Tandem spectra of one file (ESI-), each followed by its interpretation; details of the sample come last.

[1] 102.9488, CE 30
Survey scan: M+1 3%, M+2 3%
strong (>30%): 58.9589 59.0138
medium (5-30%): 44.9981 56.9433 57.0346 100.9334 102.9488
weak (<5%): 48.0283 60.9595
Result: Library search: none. No confident formula. Precursor loses CO2 to 58.9589, CH2O2 to 56.9433. Eluted at 0.3 min.

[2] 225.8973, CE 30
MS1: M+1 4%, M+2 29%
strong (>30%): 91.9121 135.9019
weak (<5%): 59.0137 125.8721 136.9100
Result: Likely inorganic or metal-containing ion. Eluted at 0.3 min.

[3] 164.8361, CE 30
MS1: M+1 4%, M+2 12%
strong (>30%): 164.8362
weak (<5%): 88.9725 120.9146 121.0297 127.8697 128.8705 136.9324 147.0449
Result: Likely inorganic or metal-containing ion. Eluted at 0.3 min.

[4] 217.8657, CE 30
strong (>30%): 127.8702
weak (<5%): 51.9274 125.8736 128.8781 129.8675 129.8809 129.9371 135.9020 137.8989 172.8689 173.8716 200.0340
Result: Likely inorganic or metal-containing ion. Eluted at 0.3 min.

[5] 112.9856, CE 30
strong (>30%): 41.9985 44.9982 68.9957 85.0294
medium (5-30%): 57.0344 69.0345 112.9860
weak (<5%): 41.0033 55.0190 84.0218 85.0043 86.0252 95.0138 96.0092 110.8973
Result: Composition C2F3O2-; not identified further. Much of the strong signal is not assigned to this ion. The spectrum may be mixed. Eluted at 0.3 min.

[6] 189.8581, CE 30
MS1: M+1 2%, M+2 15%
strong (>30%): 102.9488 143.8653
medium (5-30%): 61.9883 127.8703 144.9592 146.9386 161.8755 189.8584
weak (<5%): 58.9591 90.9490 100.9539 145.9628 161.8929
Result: Likely inorganic or metal-containing ion. Eluted at 0.3 min.

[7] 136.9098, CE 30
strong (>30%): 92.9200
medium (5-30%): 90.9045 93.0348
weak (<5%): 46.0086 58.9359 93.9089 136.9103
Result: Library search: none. No confident formula. Precursor loses CO2 to 92.9200. Eluted at 0.3 min.

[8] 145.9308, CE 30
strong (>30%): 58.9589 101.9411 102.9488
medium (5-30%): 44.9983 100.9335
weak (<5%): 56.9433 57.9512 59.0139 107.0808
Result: Likely inorganic or metal-containing ion. Eluted at 0.3 min.

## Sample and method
Organism: Lacticaseibacillus casei
Acquired on: Thermo Orbitrap Exploris 120
Material: bacterial cells
Genotype: wild type
Treatment: hydrogen peroxide oxidative stress
Medium: MRS
Dose: 1.5 mM
Time: 2 hours
Method: negative ion mode, reversed phase
Project: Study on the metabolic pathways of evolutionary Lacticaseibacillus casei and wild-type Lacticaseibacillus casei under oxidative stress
